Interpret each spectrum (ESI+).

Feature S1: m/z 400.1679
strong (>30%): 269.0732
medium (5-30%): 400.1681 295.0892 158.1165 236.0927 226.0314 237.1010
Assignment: Tentatively 7-Hydroxy Quetiapine, OCCOCCN1CCN(C2=Nc3ccc(O)cc3Sc3ccccc32)CC1 (C21H25N3O3S, [M+H]+). Observed at 8.3 min.
Peaks:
158.1165 = C8H16NO2+
226.0314 = C13H8NOS+
237.1010 = C15H13N2O+
269.0732 = C15H13N2OS+
400.1681 = C21H26N3O3S+ (precursor)
Chance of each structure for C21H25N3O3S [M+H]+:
7-Hydroxy Quetiapine, OCCOCCN1CCN(C2=Nc3ccc(O)cc3Sc3ccccc32)CC1 68%
Quetiapine Sulfoxide, [O-][S+]1c2ccccc2N=C(N2CCN(CCOCCO)CC2)c2ccccc21 6%
OCCOCCN1CCN(C2=Nc3cc(O)ccc3Sc3ccccc32)CC1 4%
none of these 22%

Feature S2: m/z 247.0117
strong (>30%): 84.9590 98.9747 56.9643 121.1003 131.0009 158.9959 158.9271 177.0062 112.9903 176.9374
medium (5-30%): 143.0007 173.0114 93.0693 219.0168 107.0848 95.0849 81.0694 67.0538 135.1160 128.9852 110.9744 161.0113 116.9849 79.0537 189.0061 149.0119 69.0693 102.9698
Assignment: Likely calcium adduct ion: CaC7H11O7+. Observed at 8.3 min.

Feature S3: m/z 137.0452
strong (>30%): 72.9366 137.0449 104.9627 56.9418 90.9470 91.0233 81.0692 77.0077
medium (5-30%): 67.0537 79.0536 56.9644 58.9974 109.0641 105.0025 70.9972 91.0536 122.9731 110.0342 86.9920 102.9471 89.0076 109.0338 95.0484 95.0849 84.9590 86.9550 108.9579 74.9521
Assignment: Composition C5H5N4O+; not identified further. Much of the strong signal is not assigned to this ion. Observed at 8.2 min.

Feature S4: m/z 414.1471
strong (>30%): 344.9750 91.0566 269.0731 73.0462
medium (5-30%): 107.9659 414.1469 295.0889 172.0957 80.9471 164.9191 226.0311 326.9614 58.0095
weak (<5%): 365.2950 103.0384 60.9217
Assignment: Best ion formula, uncertain: C21H24N3O4S+. Observed at 8.2 min.
Peaks:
91.0566 = C4H11S+
103.0384 = C4H7O3+
172.0957 = C8H14NO3+
226.0311 = C13H8NOS+
269.0731 = C15H13N2OS+
295.0889 = C17H15N2OS+
414.1469 = C21H24N3O4S+ (precursor)

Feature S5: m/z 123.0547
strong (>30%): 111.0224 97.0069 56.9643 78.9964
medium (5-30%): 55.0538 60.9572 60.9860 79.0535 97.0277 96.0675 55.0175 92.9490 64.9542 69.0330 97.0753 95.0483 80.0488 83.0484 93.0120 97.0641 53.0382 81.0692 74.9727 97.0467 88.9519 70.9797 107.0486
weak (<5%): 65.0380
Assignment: Composition C6H7N2O+; not identified further. A better scan would help confirm this. Much of the strong signal is not assigned to this ion. Observed at 8.2 min.

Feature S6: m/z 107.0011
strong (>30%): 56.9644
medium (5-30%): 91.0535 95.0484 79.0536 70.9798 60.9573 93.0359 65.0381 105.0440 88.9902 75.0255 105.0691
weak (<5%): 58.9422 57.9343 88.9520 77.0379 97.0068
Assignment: Precursor loses 2 H2O to 70.9798. No confident formula. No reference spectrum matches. Observed at 8.2 min.

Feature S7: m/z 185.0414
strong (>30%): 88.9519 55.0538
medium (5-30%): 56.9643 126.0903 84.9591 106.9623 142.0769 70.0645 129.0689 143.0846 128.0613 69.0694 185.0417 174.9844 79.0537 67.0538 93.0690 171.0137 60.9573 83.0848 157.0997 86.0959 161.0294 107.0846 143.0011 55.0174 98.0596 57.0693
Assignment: By mass alone: 57.0693 C4H9+, 55.0538 C4H7+, 55.0174 C3H3O+. No confident formula. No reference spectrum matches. Observed at 8.1 min.

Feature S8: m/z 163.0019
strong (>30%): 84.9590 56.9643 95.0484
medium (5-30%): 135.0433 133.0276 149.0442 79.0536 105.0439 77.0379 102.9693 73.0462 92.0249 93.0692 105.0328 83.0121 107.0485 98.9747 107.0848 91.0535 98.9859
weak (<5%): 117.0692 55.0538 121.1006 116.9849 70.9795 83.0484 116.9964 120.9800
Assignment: Likely calcium adduct ion: CaC2H7N2O4+. Observed at 8.2 min.

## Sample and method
Source: Homo sapiens
MS platform: Orbitrap Fusion Lumos
Material: plasma (NIST SRM 1950)
Extract: cold ethanol protein precipitation
Method: C18 HSS T3, positive mode
Data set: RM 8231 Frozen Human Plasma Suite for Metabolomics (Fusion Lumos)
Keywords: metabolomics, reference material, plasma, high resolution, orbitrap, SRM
